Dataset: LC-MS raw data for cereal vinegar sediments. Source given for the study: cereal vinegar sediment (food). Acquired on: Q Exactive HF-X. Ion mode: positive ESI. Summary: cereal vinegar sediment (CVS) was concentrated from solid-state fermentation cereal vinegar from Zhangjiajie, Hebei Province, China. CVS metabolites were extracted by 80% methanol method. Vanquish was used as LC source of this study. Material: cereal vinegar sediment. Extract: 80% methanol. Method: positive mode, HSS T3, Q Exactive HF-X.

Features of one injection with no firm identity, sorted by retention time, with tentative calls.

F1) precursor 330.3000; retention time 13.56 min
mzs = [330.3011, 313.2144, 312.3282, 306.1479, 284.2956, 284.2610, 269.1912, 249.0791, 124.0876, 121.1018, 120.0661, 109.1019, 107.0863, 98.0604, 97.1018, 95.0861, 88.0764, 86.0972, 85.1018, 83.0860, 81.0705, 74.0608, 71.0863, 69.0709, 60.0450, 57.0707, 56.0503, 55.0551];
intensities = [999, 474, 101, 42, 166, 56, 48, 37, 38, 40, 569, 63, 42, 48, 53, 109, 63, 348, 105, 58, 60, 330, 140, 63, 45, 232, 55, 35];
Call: [M+H]+ of C19H39NO3; probably CCCCCCCCCCCCCCCNC(C(=O)O)C(C)O or a near isomer. Estimated probability 0.76.
Peak formulas, by exact mass: m/z 55.0551 C4H7+ | m/z 56.0503 C3H6N+ | m/z 57.0707 C4H9+ | m/z 60.0450 C2H6NO+ | m/z 69.0709 C5H9+ | m/z 71.0863 C5H11+ | m/z 74.0608 C3H8NO+ | m/z 81.0705 C6H9+ | m/z 83.0860 C6H11+ | m/z 85.1018 C6H13+ | m/z 86.0972 C5H12N+ | m/z 88.0764 C4H10NO+ | m/z 95.0861 C7H11+ | m/z 97.1018 C7H13+ | m/z 98.0604 C5H8NO+ | m/z 107.0863 C8H11+ | m/z 109.1019 C8H13+ | m/z 120.0661 C4H10NO3+ | m/z 121.1018 C9H13+ | m/z 284.2956 C18H38NO+ | m/z 330.3011 C19H40NO3+ precursor
Candidates for C19H39NO3 [M+H]+, with the chance of each: CCCCCCCCCCCCCCCNC(C(=O)O)C(C)O: 0.18 | something else: 0.82

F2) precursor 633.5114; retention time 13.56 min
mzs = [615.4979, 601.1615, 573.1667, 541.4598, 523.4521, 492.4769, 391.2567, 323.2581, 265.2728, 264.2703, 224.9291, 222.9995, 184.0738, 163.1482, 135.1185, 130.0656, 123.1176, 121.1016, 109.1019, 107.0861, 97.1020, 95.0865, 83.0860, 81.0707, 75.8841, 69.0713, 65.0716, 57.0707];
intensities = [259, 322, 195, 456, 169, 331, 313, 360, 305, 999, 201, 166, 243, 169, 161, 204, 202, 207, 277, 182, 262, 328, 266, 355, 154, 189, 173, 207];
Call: Fragments with one fitting formula: 130.0656 C9H8N+, 123.1176 C9H15+, 121.1016 C9H13+, 109.1019 C8H13+, 107.0861 C8H11+, 97.1020 C7H13+, 83.0860 C6H11+, 81.0707 C6H9+. Formula: undetermined. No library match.

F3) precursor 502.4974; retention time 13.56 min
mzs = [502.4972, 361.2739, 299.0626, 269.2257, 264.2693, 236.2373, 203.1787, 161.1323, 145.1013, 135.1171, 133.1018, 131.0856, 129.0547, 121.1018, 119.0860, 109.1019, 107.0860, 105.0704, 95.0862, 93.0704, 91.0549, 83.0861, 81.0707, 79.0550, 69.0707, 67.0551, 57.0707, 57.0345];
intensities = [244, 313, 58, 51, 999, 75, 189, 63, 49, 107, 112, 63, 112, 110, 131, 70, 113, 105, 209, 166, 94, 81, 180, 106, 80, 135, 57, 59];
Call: Tentative composition C34H64NO+. Estimated probability 0.81.
Peak formulas, by exact mass: m/z 57.0345 C3H5O+ | m/z 57.0707 C4H9+ | m/z 67.0551 C5H7+ | m/z 69.0707 C5H9+ | m/z 79.0550 C6H7+ | m/z 81.0707 C6H9+ | m/z 83.0861 C6H11+ | m/z 91.0549 C7H7+ | m/z 93.0704 C7H9+ | m/z 95.0862 C7H11+ | m/z 105.0704 C8H9+ | m/z 107.0860 C8H11+ | m/z 109.1019 C8H13+ | m/z 119.0860 C9H11+ | m/z 121.1018 C9H13+ | m/z 131.0856 C10H11+ | m/z 133.1018 C10H13+ | m/z 135.1171 C10H15+ | m/z 145.1013 C11H13+ | m/z 161.1323 C12H17+ | m/z 236.2373 C16H30N+ | m/z 264.2693 C18H34N+ | m/z 502.4972 C34H64NO+ precursor

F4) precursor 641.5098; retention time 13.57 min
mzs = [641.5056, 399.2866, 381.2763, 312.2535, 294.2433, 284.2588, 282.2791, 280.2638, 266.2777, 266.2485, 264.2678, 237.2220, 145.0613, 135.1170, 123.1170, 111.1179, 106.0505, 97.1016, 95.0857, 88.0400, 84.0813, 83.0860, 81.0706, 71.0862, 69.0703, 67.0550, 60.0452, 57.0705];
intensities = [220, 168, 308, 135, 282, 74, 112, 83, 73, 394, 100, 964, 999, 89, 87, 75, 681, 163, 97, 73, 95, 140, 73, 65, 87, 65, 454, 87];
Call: C36H69N2O7+; most likely C36H68N2O7 as [M+H]+. No structure assigned. Estimated probability 0.99.
Peak formulas, by exact mass: m/z 57.0705 C4H9+ | m/z 60.0452 C2H6NO+ | m/z 67.0550 C5H7+ | m/z 69.0703 C5H9+ | m/z 71.0862 C5H11+ | m/z 81.0706 C6H9+ | m/z 83.0860 C6H11+ | m/z 84.0813 C5H10N+ | m/z 88.0400 C3H6NO2+ | m/z 95.0857 C7H11+ | m/z 97.1016 C7H13+ | m/z 106.0505 C3H8NO3+ | m/z 111.1179 C8H15+ | m/z 123.1170 C9H15+ | m/z 135.1170 C10H15+ | m/z 145.0613 C5H9N2O3+ | m/z 237.2220 C16H29O+ | m/z 266.2485 C17H32NO+ | m/z 280.2638 C18H34NO+ | m/z 284.2588 C17H34NO2+ | m/z 294.2433 C18H32NO2+ | m/z 381.2763 C21H37N2O4+ | m/z 399.2866 C21H39N2O5+ | m/z 641.5056 C36H69N2O7+ precursor
Candidates for C36H68N2O7 [M+H]+, with the chance of each: CC(C)CCCCCCCCCCCC(=O)OC(CCCCCCCCCCC(C)C)CC(=O)NCC(=O)NC(CO)C(=O)O: 0.10 | Topostin D (D640), CCCCCCCCCCCCCC(CC(=O)NCC(=O)NC(CO)C(=O)O)OC(=O)CCCCCCCCCCCC(C)C: 0.08 | something else: 0.82

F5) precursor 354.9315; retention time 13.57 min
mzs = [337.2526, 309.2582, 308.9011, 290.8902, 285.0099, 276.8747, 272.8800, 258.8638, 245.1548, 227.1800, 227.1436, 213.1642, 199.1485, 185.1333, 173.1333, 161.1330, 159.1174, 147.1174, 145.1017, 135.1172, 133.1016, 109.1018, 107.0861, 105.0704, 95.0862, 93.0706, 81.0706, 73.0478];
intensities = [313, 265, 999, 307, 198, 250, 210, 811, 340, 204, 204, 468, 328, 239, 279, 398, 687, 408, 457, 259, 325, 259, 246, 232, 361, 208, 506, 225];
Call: Fragments with one fitting formula: 147.1174 C11H15+, 145.1017 C11H13+, 135.1172 C10H15+, 133.1016 C10H13+, 109.1018 C8H13+, 107.0861 C8H11+, 105.0704 C8H9+, 95.0862 C7H11+, 93.0706 C7H9+, 81.0706 C6H9+. Formula: undetermined. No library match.

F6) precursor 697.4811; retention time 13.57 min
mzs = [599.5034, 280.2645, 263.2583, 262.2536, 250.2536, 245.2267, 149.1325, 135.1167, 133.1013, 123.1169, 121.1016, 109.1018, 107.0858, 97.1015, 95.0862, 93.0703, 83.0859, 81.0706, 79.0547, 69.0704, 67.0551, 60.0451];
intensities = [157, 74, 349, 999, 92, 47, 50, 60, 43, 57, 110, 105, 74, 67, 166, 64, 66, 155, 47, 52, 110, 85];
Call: Fragments with one fitting formula: 123.1169 C9H15+, 121.1016 C9H13+, 109.1018 C8H13+, 107.0858 C8H11+, 97.1015 C7H13+, 95.0862 C7H11+, 93.0703 C7H9+, 83.0859 C6H11+, 81.0706 C6H9+, 69.0704 C5H9+, 60.0451 C2H6NO+. Formula: undetermined. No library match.

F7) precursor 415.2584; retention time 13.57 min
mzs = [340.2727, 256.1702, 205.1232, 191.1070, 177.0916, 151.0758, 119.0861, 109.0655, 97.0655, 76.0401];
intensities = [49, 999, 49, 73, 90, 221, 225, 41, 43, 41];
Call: Candidate ion formulas, none certain: C24H35N2O4+ (score 0.63, explains 89%). The first would be C24H34N2O4 as [M+H]+. If C24H35N2O4+: peaks explained: 256.1702 C17H22NO+, 205.1232 C13H17O2+, 191.1070 C12H15O2+, 177.0916 C11H13O2+, 151.0758 C9H11O2+, 119.0861 C9H11+, 109.0655 C7H9O+, 97.0655 C6H9O+, 76.0401 C2H6NO2+. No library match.

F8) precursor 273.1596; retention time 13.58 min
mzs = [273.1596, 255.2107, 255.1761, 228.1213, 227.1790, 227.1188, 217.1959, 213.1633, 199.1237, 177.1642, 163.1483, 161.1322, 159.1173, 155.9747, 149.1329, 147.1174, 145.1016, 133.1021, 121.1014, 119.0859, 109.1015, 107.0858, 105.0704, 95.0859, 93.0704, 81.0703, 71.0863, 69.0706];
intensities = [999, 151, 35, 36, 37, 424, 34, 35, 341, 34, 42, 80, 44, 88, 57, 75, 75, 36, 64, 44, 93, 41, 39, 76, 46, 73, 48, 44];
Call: Tentative composition C16H21N2O2+. Estimated probability 0.74.
Peak formulas, by exact mass: m/z 69.0706 C5H9+ | m/z 71.0863 C5H11+ | m/z 81.0703 C6H9+ | m/z 93.0704 C7H9+ | m/z 95.0859 C7H11+ | m/z 105.0704 C8H9+ | m/z 107.0858 C8H11+ | m/z 109.1015 C8H13+ | m/z 119.0859 C9H11+ | m/z 121.1014 C9H13+ | m/z 133.1021 C10H13+ | m/z 145.1016 C11H13+ | m/z 147.1174 C11H15+ | m/z 149.1329 C11H17+ | m/z 159.1173 C12H15+ | m/z 161.1322 C12H17+ | m/z 163.1483 C12H19+ | m/z 177.1642 C13H21+ | m/z 199.1237 C13H15N2+ | m/z 227.1188 C14H15N2O+ | m/z 273.1596 C16H21N2O2+ precursor

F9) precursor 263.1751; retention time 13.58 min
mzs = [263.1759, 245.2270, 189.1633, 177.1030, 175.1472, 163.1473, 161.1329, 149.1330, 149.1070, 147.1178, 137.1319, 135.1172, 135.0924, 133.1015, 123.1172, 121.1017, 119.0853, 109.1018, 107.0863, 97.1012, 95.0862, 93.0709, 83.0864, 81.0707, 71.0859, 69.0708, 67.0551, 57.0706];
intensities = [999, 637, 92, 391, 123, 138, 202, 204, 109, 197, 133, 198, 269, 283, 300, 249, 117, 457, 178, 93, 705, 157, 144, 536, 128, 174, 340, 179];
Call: Fragments with one fitting formula: 161.1329 C12H17+, 149.1330 C11H17+, 147.1178 C11H15+, 135.1172 C10H15+, 135.0924 C8H11N2+, 133.1015 C10H13+, 123.1172 C9H15+, 121.1017 C9H13+, 109.1018 C8H13+, 107.0863 C8H11+, 97.1012 C7H13+, 95.0862 C7H11+, 83.0864 C6H11+, 81.0707 C6H9+, 71.0859 C5H11+, 57.0706 C4H9+. Formula: undetermined. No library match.

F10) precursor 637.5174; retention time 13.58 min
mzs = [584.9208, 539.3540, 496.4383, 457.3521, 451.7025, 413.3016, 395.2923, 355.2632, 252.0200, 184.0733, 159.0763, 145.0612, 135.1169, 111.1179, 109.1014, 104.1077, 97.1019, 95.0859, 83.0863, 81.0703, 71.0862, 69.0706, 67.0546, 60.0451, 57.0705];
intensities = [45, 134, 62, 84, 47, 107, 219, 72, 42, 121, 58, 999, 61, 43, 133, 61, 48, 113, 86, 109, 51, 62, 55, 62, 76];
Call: Fragments with one fitting formula: 145.0612 C5H9N2O3+, 135.1169 C10H15+, 109.1014 C8H13+, 104.1077 C5H14NO+, 95.0859 C7H11+, 83.0863 C6H11+, 81.0703 C6H9+, 71.0862 C5H11+, 69.0706 C5H9+, 67.0546 C5H7+, 60.0451 C2H6NO+, 57.0705 C4H9+. Candidate ion formulas, none certain: C34H73N2O6S+ (score 0.08, explains 67%). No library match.

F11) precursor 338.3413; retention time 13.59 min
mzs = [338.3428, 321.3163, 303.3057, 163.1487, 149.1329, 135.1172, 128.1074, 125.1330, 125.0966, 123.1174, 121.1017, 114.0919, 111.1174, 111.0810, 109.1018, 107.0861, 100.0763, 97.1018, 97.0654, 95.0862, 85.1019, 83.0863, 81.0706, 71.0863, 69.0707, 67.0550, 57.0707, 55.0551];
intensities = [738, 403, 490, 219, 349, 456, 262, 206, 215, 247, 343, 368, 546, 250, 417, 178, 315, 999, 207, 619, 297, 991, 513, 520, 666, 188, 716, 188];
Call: C22H44NO+; most likely C22H43NO as [M+H]+. No structure assigned. Estimated probability 0.96.
Peak formulas, by exact mass: m/z 55.0551 C4H7+ | m/z 57.0707 C4H9+ | m/z 67.0550 C5H7+ | m/z 69.0707 C5H9+ | m/z 71.0863 C5H11+ | m/z 81.0706 C6H9+ | m/z 83.0863 C6H11+ | m/z 85.1019 C6H13+ | m/z 95.0862 C7H11+ | m/z 97.0654 C6H9O+ | m/z 97.1018 C7H13+ | m/z 100.0763 C5H10NO+ | m/z 107.0861 C8H11+ | m/z 109.1018 C8H13+ | m/z 111.0810 C7H11O+ | m/z 111.1174 C8H15+ | m/z 114.0919 C6H12NO+ | m/z 121.1017 C9H13+ | m/z 123.1174 C9H15+ | m/z 125.0966 C8H13O+ | m/z 125.1330 C9H17+ | m/z 128.1074 C7H14NO+ | m/z 135.1172 C10H15+ | m/z 149.1329 C11H17+ | m/z 163.1487 C12H19+ | m/z 303.3057 C22H39+ | m/z 321.3163 C22H41O+ | m/z 338.3428 C22H44NO+ precursor

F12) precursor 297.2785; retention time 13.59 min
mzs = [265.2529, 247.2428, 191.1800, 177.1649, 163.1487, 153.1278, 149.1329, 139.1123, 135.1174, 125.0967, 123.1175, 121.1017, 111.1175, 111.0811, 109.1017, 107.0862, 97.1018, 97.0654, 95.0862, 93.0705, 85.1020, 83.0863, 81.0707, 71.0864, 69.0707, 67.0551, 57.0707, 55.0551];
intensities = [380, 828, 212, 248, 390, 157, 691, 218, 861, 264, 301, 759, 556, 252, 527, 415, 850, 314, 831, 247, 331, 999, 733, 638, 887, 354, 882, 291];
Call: A weak lead: FA 18:1 methyl ester, C19H36O2, [M+H]+. Estimated probability 0.65.
Peak formulas, by exact mass: m/z 55.0551 C4H7+ | m/z 57.0707 C4H9+ | m/z 67.0551 C5H7+ | m/z 69.0707 C5H9+ | m/z 71.0864 C5H11+ | m/z 81.0707 C6H9+ | m/z 83.0863 C6H11+ | m/z 85.1020 C6H13+ | m/z 93.0705 C7H9+ | m/z 95.0862 C7H11+ | m/z 97.0654 C6H9O+ | m/z 97.1018 C7H13+ | m/z 107.0862 C8H11+ | m/z 109.1017 C8H13+ | m/z 111.0811 C7H11O+ | m/z 111.1175 C8H15+ | m/z 121.1017 C9H13+ | m/z 123.1175 C9H15+ | m/z 125.0967 C8H13O+ | m/z 135.1174 C10H15+ | m/z 139.1123 C9H15O+ | m/z 149.1329 C11H17+ | m/z 153.1278 C10H17O+ | m/z 163.1487 C12H19+ | m/z 247.2428 C18H31+ | m/z 265.2529 C18H33O+

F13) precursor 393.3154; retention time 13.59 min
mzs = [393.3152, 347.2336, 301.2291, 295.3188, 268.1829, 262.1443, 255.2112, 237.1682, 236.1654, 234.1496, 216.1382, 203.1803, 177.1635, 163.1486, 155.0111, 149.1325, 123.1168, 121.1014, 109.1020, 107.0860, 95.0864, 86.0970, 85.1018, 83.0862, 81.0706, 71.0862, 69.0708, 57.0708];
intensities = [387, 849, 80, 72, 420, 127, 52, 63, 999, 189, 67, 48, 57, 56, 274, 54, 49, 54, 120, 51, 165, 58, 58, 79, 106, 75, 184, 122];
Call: Tentative composition C28H41O+. A better scan would help confirm this. Much of the strong signal is not assigned to this ion.

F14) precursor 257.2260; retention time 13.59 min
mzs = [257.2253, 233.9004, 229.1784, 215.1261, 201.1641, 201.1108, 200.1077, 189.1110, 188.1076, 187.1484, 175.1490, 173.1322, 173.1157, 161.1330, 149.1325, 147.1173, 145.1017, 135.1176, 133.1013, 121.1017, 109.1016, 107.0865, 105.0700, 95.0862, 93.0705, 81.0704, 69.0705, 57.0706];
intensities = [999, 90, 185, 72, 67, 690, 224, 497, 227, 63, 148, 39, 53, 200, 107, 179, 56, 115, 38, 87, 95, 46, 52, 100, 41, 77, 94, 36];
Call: Fragments with one fitting formula: 161.1330 C12H17+, 147.1173 C11H15+, 145.1017 C11H13+, 135.1176 C10H15+, 133.1013 C10H13+, 121.1017 C9H13+, 109.1016 C8H13+, 105.0700 C8H9+, 95.0862 C7H11+, 93.0705 C7H9+, 81.0704 C6H9+, 69.0705 C5H9+, 57.0706 C4H9+. Formula: undetermined. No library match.

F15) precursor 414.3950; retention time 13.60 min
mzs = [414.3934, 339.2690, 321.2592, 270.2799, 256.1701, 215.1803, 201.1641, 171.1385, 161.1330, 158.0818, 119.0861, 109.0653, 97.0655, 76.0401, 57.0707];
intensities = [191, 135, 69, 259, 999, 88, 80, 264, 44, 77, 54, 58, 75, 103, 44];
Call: Fragments with one fitting formula: 171.1385 C10H19O2+, 158.0818 C7H12NO3+, 119.0861 C9H11+, 109.0653 C7H9O+, 97.0655 C6H9O+, 76.0401 C2H6NO2+. Formula: undetermined. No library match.

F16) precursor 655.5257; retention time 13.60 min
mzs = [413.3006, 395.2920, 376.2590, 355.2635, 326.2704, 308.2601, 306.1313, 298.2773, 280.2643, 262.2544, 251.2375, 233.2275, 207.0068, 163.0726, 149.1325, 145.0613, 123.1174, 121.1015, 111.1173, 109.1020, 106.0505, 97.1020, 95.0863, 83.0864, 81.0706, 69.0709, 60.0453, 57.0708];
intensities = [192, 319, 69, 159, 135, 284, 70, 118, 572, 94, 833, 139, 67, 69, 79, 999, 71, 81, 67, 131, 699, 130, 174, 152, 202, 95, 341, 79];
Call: C37H71N2O7+; most likely C37H70N2O7 as [M+H]+. No structure assigned. Estimated probability 0.98.
Peak formulas, by exact mass: m/z 57.0708 C4H9+ | m/z 60.0453 C2H6NO+ | m/z 69.0709 C5H9+ | m/z 81.0706 C6H9+ | m/z 83.0864 C6H11+ | m/z 95.0863 C7H11+ | m/z 97.1020 C7H13+ | m/z 106.0505 C3H8NO3+ | m/z 109.1020 C8H13+ | m/z 111.1173 C8H15+ | m/z 121.1015 C9H13+ | m/z 123.1174 C9H15+ | m/z 145.0613 C5H9N2O3+ | m/z 149.1325 C11H17+ | m/z 163.0726 C5H11N2O4+ | m/z 233.2275 C17H29+ | m/z 251.2375 C17H31O+ | m/z 262.2544 C18H32N+ | m/z 280.2643 C18H34NO+ | m/z 308.2601 C19H34NO2+ | m/z 326.2704 C19H36NO3+ | m/z 355.2635 C24H35O2+ | m/z 395.2920 C22H39N2O4+
Candidates for C37H70N2O7 [M+H]+, with the chance of each: CC(C)CCCCCCCCCCCC(=O)OC(CCCCCCCCCCCC(C)C)CC(=O)NCC(=O)NC(CO)C(=O)O: 0.30 | NAGlySer 15:0/17:0, CCCCCCCCCCCCCCC(=O)OC(CCCCCCCC)CCCCCCCC(=O)NCC(=O)NC(CO)C(=O)O: 0.03 | something else: 0.67

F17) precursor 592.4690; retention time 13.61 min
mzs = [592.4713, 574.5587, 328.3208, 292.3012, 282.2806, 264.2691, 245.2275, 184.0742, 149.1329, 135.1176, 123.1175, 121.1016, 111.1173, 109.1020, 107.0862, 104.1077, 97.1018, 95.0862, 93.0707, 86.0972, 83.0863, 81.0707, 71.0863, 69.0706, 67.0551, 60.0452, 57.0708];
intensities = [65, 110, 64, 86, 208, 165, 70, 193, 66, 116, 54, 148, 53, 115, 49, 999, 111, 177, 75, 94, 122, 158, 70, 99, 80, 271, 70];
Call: Probably LPC O-24:1, C32H66NO6P, as [M+H]+. Estimated probability 0.74.
Peak formulas, by exact mass: m/z 57.0708 C4H9+ | m/z 60.0452 C2H6NO+ | m/z 67.0551 C5H7+ | m/z 69.0706 C5H9+ | m/z 71.0863 C5H11+ | m/z 81.0707 C6H9+ | m/z 83.0863 C6H11+ | m/z 86.0972 C5H12N+ | m/z 93.0707 C7H9+ | m/z 95.0862 C7H11+ | m/z 97.1018 C7H13+ | m/z 104.1077 C5H14NO+ | m/z 107.0862 C8H11+ | m/z 109.1020 C8H13+ | m/z 111.1173 C8H15+ | m/z 121.1016 C9H13+ | m/z 123.1175 C9H15+ | m/z 135.1176 C10H15+ | m/z 149.1329 C11H17+ | m/z 184.0742 C5H15NO4P+ | m/z 245.2275 C18H29+ | m/z 264.2691 C18H34N+ | m/z 282.2806 C18H36NO+ | m/z 292.3012 C20H38N+ | m/z 592.4713 C32H67NO6P+ precursor

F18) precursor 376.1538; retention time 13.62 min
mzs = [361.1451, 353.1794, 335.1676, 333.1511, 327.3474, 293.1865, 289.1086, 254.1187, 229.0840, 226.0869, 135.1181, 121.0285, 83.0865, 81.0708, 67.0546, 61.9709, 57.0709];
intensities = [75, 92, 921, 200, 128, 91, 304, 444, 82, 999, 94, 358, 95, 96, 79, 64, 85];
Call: Fragments with one fitting formula: 121.0285 C7H5O2+, 67.0546 C5H7+. Formula: undetermined. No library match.

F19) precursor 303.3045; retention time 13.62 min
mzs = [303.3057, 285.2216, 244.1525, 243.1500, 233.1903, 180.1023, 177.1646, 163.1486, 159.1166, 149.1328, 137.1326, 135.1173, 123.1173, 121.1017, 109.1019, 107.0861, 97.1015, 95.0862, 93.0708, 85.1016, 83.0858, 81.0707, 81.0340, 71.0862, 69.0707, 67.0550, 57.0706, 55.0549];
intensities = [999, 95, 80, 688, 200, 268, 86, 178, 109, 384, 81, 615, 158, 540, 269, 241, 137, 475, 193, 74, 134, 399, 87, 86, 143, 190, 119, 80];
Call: Ion formula C22H39+; adduct and structure open. Estimated probability 0.98.
Peak formulas, by exact mass: m/z 55.0549 C4H7+ | m/z 57.0706 C4H9+ | m/z 67.0550 C5H7+ | m/z 69.0707 C5H9+ | m/z 71.0862 C5H11+ | m/z 81.0707 C6H9+ | m/z 83.0858 C6H11+ | m/z 85.1016 C6H13+ | m/z 93.0708 C7H9+ | m/z 95.0862 C7H11+ | m/z 97.1015 C7H13+ | m/z 107.0861 C8H11+ | m/z 109.1019 C8H13+ | m/z 121.1017 C9H13+ | m/z 123.1173 C9H15+ | m/z 135.1173 C10H15+ | m/z 137.1326 C10H17+ | m/z 149.1328 C11H17+ | m/z 163.1486 C12H19+ | m/z 177.1646 C13H21+ | m/z 303.3057 C22H39+ precursor
Candidates for C22H40O [M+H-H2O]+, with the chance of each: 2-ethyl-3-[(2Z,5Z)-octadeca-2,5-dienyl]oxirane, CCCCCCCCCCCCC=CCC=CCC1OC1CC: 0.05 | CCC=CCC=CCC=CC(O)CCCCCCCCCCC (in silico): 0.03 | 2-dodecyl-3-[(2Z,5Z)-octa-2,5-dienyl]oxirane, CCC=CCC=CCC1OC1CCCCCCCCCCCC: 0.03 | something else: 0.89
